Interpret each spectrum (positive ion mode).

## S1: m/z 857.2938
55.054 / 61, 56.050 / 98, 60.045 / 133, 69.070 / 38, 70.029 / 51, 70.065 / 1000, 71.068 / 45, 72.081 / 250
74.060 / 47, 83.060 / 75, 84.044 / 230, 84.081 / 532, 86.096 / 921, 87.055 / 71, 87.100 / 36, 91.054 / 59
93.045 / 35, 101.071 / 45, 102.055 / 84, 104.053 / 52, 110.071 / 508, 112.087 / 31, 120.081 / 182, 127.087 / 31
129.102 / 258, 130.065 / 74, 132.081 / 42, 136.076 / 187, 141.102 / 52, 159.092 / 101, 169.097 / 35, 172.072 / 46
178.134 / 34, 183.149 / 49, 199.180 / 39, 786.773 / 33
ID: By mass alone: 159.092 C10H11N2+, 141.102 C7H13N2O+, 136.076 C8H10NO+, 130.065 C9H8N+, 129.102 C6H13N2O+, 120.081 C8H10N+, 110.071 C5H8N3+, 102.055 C4H8NO2+, 91.054 C7H7+, 87.055 C3H7N2O+, 86.096 C5H12N+, 84.081 C5H10N+, 84.044 C4H6NO+, 83.060 C4H7N2+, 72.081 C4H10N+, 70.065 C4H8N+, 70.029 C3H4NO+, 60.045 C2H6NO+, 56.050 C3H6N+, 55.054 C4H7+. Possible markers: 136.076 (tyrosine immonium), 120.081 (phenylalanine immonium), 110.071 (histidine immonium). No formula scored well. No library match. Retention time: 295 s.

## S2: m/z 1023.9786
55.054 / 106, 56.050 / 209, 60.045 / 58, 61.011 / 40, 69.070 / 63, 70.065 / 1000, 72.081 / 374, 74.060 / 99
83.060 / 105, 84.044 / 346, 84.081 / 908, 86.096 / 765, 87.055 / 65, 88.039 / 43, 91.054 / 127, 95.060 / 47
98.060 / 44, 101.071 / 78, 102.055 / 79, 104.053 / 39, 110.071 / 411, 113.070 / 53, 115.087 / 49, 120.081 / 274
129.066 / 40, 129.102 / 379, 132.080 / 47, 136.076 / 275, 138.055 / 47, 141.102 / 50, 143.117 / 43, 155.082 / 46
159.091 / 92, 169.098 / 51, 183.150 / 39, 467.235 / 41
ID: By mass alone: 159.091 C10H11N2+, 136.076 C8H10NO+, 129.102 C6H13N2O+, 120.081 C8H10N+, 113.070 C5H9N2O+, 110.071 C5H8N3+, 102.055 C4H8NO2+, 101.071 C4H9N2O+, 91.054 C7H7+, 87.055 C3H7N2O+, 86.096 C5H12N+, 84.081 C5H10N+, 84.044 C4H6NO+, 83.060 C4H7N2+, 74.060 C3H8NO+, 72.081 C4H10N+, 70.065 C4H8N+, 69.070 C5H9+, 60.045 C2H6NO+, 56.050 C3H6N+, 55.054 C4H7+. Possible markers: 136.076 (tyrosine immonium), 120.081 (phenylalanine immonium), 110.071 (histidine immonium). No formula scored well. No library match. Retention time: 299 s.

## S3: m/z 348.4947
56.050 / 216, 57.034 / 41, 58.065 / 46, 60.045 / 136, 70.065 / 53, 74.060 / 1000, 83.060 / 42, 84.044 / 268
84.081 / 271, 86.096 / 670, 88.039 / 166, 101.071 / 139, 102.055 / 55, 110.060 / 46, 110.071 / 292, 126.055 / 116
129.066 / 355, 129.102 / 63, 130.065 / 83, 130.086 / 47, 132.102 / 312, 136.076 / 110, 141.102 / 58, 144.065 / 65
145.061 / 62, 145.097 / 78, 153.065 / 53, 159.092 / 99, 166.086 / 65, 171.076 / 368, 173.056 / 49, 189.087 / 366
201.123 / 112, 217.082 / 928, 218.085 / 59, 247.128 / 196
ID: By mass alone: 145.097 C6H13N2O2+, 145.061 C5H9N2O3+, 144.065 C6H10NO3+, 136.076 C8H10NO+, 132.102 C6H14NO2+, 130.065 C9H8N+, 129.102 C6H13N2O+, 129.066 C5H9N2O2+, 126.055 C6H8NO2+, 110.071 C5H8N3+, 102.055 C4H8NO2+, 101.071 C4H9N2O+, 88.039 C3H6NO2+, 86.096 C5H12N+, 84.081 C5H10N+, 84.044 C4H6NO+, 74.060 C3H8NO+, 70.065 C4H8N+, 60.045 C2H6NO+, 56.050 C3H6N+. Possible markers: 110.071 (histidine immonium), 86.096 (leucine or isoleucine immonium), 84.081 (lysine or pipecolate immonium). No formula scored well. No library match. Retention time: 190 s.

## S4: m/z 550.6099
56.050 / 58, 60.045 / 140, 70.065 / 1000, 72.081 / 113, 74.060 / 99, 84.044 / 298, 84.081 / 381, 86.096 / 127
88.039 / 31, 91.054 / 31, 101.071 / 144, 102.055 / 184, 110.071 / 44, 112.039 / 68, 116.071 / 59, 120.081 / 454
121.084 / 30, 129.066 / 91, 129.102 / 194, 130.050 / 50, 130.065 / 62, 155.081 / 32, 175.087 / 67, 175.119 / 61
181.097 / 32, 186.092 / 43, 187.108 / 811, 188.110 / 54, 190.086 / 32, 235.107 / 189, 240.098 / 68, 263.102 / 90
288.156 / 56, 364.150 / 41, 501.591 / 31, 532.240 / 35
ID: By mass alone: 130.065 C9H8N+, 129.102 C6H13N2O+, 129.066 C5H9N2O2+, 120.081 C8H10N+, 116.071 C5H10NO2+, 112.039 C5H6NO2+, 102.055 C4H8NO2+, 101.071 C4H9N2O+, 86.096 C5H12N+, 84.081 C5H10N+, 84.044 C4H6NO+, 74.060 C3H8NO+, 72.081 C4H10N+, 70.065 C4H8N+, 60.045 C2H6NO+, 56.050 C3H6N+. Possible markers: 120.081 (phenylalanine immonium), 84.081 (lysine or pipecolate immonium), 84.044 (glutamate or glutamine fragment). No formula scored well. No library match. Retention time: 218 s.

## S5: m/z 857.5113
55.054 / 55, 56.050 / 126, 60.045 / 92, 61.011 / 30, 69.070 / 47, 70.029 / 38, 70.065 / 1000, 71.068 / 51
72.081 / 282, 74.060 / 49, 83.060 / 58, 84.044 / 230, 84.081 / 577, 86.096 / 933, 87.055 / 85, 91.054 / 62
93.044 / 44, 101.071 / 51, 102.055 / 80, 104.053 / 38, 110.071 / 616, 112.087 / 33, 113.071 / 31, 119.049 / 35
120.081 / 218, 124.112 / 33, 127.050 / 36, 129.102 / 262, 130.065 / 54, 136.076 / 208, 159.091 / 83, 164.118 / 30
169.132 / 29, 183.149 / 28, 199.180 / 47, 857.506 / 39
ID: By mass alone: 159.091 C10H11N2+, 136.076 C8H10NO+, 130.065 C9H8N+, 129.102 C6H13N2O+, 120.081 C8H10N+, 110.071 C5H8N3+, 102.055 C4H8NO2+, 101.071 C4H9N2O+, 91.054 C7H7+, 87.055 C3H7N2O+, 86.096 C5H12N+, 84.081 C5H10N+, 84.044 C4H6NO+, 83.060 C4H7N2+, 72.081 C4H10N+, 70.065 C4H8N+, 60.045 C2H6NO+, 56.050 C3H6N+, 55.054 C4H7+. Possible markers: 136.076 (tyrosine immonium), 120.081 (phenylalanine immonium), 110.071 (histidine immonium). No formula scored well. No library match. Retention time: 299 s.

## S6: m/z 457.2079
60.045 / 654 C2H6NO+, 70.065 / 138 C4H8N+, 80.873 / 25, 84.044 / 32, 84.081 / 33, 86.096 / 40, 87.055 / 46 C3H7N2O+, 97.090 / 26
108.943 / 24, 110.072 / 47 C5H8N3+, 118.065 / 69 C8H8N+, 120.081 / 942 C8H10N+, 129.102 / 29, 132.080 / 39, 144.081 / 70 C10H10N+, 146.060 / 332 C9H8NO+
148.967 / 25, 159.092 / 41 C10H11N2+, 166.086 / 695 C9H12NO2+, 170.060 / 35, 188.070 / 531 C11H10NO2+, 192.000 / 28, 205.097 / 194 C11H13N2O2+, 207.112 / 176 C11H15N2O2+
235.107 / 61 C12H15N2O3+, 253.118 / 1000 C12H17N2O4+, 317.858 / 32, 323.855 / 37
ID: Likely formula C23H28N4O6 ([M+H]+, ion C23H29N4O6+). (p = 0.87). Retention time: 171 s.

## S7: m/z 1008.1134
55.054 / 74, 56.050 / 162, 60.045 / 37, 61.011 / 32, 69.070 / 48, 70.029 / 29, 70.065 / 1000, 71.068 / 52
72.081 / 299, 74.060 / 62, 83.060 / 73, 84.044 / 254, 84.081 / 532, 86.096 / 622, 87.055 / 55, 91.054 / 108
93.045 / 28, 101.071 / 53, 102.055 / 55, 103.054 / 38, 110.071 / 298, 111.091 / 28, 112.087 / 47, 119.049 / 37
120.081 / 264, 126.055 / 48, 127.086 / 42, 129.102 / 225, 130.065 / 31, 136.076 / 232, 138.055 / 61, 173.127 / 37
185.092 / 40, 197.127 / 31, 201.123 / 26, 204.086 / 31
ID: By mass alone: 138.055 C7H8NO2+, 136.076 C8H10NO+, 129.102 C6H13N2O+, 120.081 C8H10N+, 110.071 C5H8N3+, 102.055 C4H8NO2+, 101.071 C4H9N2O+, 91.054 C7H7+, 87.055 C3H7N2O+, 86.096 C5H12N+, 84.081 C5H10N+, 84.044 C4H6NO+, 83.060 C4H7N2+, 74.060 C3H8NO+, 72.081 C4H10N+, 70.065 C4H8N+, 56.050 C3H6N+, 55.054 C4H7+. Possible markers: 136.076 (tyrosine immonium), 120.081 (phenylalanine immonium), 110.071 (histidine immonium). No formula scored well. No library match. Retention time: 295 s.

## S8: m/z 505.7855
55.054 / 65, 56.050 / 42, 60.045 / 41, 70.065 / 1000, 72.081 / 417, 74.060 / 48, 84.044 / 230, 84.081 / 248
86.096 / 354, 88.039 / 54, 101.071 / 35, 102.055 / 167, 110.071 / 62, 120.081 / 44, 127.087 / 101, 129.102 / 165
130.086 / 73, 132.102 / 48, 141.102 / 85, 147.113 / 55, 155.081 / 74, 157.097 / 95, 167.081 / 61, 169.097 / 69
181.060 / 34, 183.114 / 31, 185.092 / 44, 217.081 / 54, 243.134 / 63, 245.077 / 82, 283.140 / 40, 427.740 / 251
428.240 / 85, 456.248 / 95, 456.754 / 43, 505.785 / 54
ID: By mass alone: 169.097 C8H13N2O2+, 167.081 C8H11N2O2+, 157.097 C7H13N2O2+, 155.081 C7H11N2O2+, 147.113 C6H15N2O2+, 141.102 C7H13N2O+, 130.086 C6H12NO2+, 129.102 C6H13N2O+, 127.087 C6H11N2O+, 110.071 C5H8N3+, 102.055 C4H8NO2+, 88.039 C3H6NO2+, 86.096 C5H12N+, 84.081 C5H10N+, 84.044 C4H6NO+, 72.081 C4H10N+, 70.065 C4H8N+, 55.054 C4H7+. Possible markers: 86.096 (leucine or isoleucine immonium), 84.081 (lysine or pipecolate immonium), 84.044 (glutamate or glutamine fragment). No formula scored well. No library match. Retention time: 201 s.

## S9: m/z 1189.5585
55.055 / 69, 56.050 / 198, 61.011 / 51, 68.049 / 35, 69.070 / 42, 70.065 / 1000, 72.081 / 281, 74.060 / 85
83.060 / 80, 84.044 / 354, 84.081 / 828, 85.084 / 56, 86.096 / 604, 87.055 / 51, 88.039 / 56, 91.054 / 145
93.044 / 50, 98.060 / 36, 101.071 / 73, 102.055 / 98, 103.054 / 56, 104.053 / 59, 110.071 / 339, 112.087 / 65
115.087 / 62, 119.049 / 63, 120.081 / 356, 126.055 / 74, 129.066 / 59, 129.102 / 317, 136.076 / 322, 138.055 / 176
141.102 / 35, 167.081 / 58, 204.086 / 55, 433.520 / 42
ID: By mass alone: 167.081 C8H11N2O2+, 138.055 C7H8NO2+, 136.076 C8H10NO+, 129.102 C6H13N2O+, 129.066 C5H9N2O2+, 126.055 C6H8NO2+, 120.081 C8H10N+, 115.087 C5H11N2O+, 112.087 C5H10N3+, 110.071 C5H8N3+, 103.054 C8H7+, 102.055 C4H8NO2+, 101.071 C4H9N2O+, 93.044 C5H5N2+, 91.054 C7H7+, 88.039 C3H6NO2+, 87.055 C3H7N2O+, 86.096 C5H12N+, 84.081 C5H10N+, 84.044 C4H6NO+, 83.060 C4H7N2+, 74.060 C3H8NO+, 72.081 C4H10N+, 70.065 C4H8N+, 56.050 C3H6N+, 55.055 C4H7+. Possible markers: 136.076 (tyrosine immonium), 120.081 (phenylalanine immonium), 110.071 (histidine immonium). No formula scored well. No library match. Retention time: 292 s.

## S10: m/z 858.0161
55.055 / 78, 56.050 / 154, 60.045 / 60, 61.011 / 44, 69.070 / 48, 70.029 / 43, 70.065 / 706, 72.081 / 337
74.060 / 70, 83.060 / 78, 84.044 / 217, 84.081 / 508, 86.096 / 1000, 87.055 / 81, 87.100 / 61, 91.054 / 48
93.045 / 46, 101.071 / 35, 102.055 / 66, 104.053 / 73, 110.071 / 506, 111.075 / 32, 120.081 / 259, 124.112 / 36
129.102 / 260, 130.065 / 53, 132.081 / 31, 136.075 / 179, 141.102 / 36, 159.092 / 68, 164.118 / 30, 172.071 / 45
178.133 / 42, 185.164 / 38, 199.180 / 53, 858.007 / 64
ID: By mass alone: 159.092 C10H11N2+, 136.075 C8H10NO+, 130.065 C9H8N+, 129.102 C6H13N2O+, 120.081 C8H10N+, 110.071 C5H8N3+, 102.055 C4H8NO2+, 87.055 C3H7N2O+, 86.096 C5H12N+, 84.081 C5H10N+, 84.044 C4H6NO+, 83.060 C4H7N2+, 74.060 C3H8NO+, 72.081 C4H10N+, 70.065 C4H8N+, 60.045 C2H6NO+, 56.050 C3H6N+, 55.055 C4H7+. Possible markers: 136.075 (tyrosine immonium), 120.081 (phenylalanine immonium), 110.071 (histidine immonium). No formula scored well. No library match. Retention time: 299 s.

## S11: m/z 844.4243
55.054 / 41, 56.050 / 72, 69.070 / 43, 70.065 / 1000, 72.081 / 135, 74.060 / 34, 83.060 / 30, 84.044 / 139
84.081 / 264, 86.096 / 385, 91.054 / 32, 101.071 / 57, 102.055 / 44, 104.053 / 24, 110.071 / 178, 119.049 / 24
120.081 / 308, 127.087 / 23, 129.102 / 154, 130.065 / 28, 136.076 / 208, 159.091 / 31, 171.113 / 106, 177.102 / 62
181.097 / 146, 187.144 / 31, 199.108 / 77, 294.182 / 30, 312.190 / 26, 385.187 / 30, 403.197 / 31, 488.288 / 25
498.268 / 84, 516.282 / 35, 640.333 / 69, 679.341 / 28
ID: By mass alone: 171.113 C8H15N2O2+, 136.076 C8H10NO+, 129.102 C6H13N2O+, 120.081 C8H10N+, 110.071 C5H8N3+, 101.071 C4H9N2O+, 86.096 C5H12N+, 84.081 C5H10N+, 84.044 C4H6NO+, 72.081 C4H10N+, 70.065 C4H8N+, 56.050 C3H6N+. Possible markers: 136.076 (tyrosine immonium), 120.081 (phenylalanine immonium), 110.071 (histidine immonium). No formula scored well. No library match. Retention time: 297 s.

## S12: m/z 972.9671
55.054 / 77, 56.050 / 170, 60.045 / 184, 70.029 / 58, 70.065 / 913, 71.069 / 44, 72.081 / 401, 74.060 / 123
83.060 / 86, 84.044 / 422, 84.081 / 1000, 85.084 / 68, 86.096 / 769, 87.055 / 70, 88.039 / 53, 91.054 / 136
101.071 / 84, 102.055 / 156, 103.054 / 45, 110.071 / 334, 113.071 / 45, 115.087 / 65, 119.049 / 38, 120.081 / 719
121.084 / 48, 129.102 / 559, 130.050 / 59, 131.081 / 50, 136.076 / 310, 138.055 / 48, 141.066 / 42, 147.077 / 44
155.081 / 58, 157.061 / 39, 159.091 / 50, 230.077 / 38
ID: By mass alone: 155.081 C7H11N2O2+, 136.076 C8H10NO+, 130.050 C5H8NO3+, 129.102 C6H13N2O+, 120.081 C8H10N+, 115.087 C5H11N2O+, 110.071 C5H8N3+, 102.055 C4H8NO2+, 101.071 C4H9N2O+, 91.054 C7H7+, 88.039 C3H6NO2+, 87.055 C3H7N2O+, 86.096 C5H12N+, 84.081 C5H10N+, 84.044 C4H6NO+, 83.060 C4H7N2+, 74.060 C3H8NO+, 72.081 C4H10N+, 70.065 C4H8N+, 70.029 C3H4NO+, 60.045 C2H6NO+, 56.050 C3H6N+, 55.054 C4H7+. Possible markers: 136.076 (tyrosine immonium), 120.081 (phenylalanine immonium), 110.071 (histidine immonium). No formula scored well. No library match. Retention time: 296 s.

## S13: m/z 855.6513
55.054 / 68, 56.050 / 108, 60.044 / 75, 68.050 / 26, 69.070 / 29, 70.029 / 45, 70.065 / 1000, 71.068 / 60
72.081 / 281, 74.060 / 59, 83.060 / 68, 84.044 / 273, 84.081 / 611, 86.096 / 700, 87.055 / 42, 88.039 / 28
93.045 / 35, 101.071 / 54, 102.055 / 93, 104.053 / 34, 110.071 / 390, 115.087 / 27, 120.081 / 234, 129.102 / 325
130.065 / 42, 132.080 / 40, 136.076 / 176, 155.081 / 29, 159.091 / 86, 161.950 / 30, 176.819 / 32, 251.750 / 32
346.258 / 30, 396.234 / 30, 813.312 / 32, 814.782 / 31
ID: By mass alone: 159.091 C10H11N2+, 136.076 C8H10NO+, 129.102 C6H13N2O+, 120.081 C8H10N+, 110.071 C5H8N3+, 102.055 C4H8NO2+, 101.071 C4H9N2O+, 86.096 C5H12N+, 84.081 C5H10N+, 84.044 C4H6NO+, 83.060 C4H7N2+, 74.060 C3H8NO+, 72.081 C4H10N+, 70.065 C4H8N+, 60.044 C2H6NO+, 56.050 C3H6N+, 55.054 C4H7+. Possible markers: 136.076 (tyrosine immonium), 120.081 (phenylalanine immonium), 110.071 (histidine immonium). No formula scored well. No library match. Retention time: 292 s.

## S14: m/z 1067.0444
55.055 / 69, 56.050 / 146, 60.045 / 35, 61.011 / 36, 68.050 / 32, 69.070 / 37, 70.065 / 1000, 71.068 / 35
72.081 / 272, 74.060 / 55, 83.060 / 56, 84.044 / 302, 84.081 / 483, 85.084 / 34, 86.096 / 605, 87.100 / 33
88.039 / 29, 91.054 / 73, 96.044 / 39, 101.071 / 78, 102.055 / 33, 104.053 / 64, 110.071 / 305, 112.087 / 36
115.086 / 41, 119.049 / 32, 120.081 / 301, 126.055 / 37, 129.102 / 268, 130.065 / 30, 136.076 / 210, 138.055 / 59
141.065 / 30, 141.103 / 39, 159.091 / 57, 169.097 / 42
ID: By mass alone: 159.091 C10H11N2+, 138.055 C7H8NO2+, 136.076 C8H10NO+, 129.102 C6H13N2O+, 120.081 C8H10N+, 110.071 C5H8N3+, 101.071 C4H9N2O+, 91.054 C7H7+, 86.096 C5H12N+, 84.081 C5H10N+, 84.044 C4H6NO+, 83.060 C4H7N2+, 74.060 C3H8NO+, 72.081 C4H10N+, 70.065 C4H8N+, 56.050 C3H6N+, 55.055 C4H7+. Possible markers: 136.076 (tyrosine immonium), 120.081 (phenylalanine immonium), 110.071 (histidine immonium). No formula scored well. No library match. Retention time: 296 s.

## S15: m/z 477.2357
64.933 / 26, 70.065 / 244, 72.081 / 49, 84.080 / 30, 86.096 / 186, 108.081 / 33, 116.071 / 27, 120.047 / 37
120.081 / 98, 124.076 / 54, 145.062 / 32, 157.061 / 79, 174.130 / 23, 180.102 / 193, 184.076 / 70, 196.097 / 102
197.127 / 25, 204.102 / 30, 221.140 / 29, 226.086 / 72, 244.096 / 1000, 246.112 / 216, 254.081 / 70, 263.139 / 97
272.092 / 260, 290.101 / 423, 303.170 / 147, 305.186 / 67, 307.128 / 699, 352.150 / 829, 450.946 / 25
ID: By mass alone: 157.061 C6H9N2O3+, 124.076 C7H10NO+, 120.081 C8H10N+, 86.096 C5H12N+, 70.065 C4H8N+. Possible markers: 86.096 (leucine or isoleucine immonium), 70.065 (proline immonium). No formula scored well. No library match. Retention time: 270 s.

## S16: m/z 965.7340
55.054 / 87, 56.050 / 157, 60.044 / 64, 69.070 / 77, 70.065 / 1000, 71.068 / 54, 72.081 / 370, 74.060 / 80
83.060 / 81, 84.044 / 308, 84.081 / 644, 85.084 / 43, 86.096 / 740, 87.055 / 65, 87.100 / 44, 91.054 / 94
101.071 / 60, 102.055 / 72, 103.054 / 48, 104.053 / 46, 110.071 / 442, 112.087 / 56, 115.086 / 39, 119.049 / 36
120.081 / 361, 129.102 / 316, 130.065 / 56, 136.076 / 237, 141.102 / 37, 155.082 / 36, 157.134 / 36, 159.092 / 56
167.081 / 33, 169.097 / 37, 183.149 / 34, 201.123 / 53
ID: By mass alone: 159.092 C10H11N2+, 136.076 C8H10NO+, 130.065 C9H8N+, 129.102 C6H13N2O+, 120.081 C8H10N+, 112.087 C5H10N3+, 110.071 C5H8N3+, 102.055 C4H8NO2+, 101.071 C4H9N2O+, 91.054 C7H7+, 87.055 C3H7N2O+, 86.096 C5H12N+, 84.081 C5H10N+, 84.044 C4H6NO+, 83.060 C4H7N2+, 74.060 C3H8NO+, 72.081 C4H10N+, 70.065 C4H8N+, 69.070 C5H9+, 60.044 C2H6NO+, 56.050 C3H6N+, 55.054 C4H7+. Possible markers: 136.076 (tyrosine immonium), 120.081 (phenylalanine immonium), 110.071 (histidine immonium). No formula scored well. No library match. Retention time: 300 s.

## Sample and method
Organism: Mus musculus
MS platform: Q Exactive
Data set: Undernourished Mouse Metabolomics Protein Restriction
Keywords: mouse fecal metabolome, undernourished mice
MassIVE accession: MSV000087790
